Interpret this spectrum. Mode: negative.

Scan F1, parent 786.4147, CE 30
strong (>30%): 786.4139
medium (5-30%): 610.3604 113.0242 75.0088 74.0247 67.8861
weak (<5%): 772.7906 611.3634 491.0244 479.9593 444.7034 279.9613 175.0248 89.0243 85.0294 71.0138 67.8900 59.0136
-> No confident match or formula. Elutes at 11.4 min.

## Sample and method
Instrument: Thermo Scientific Q Exactive Plus
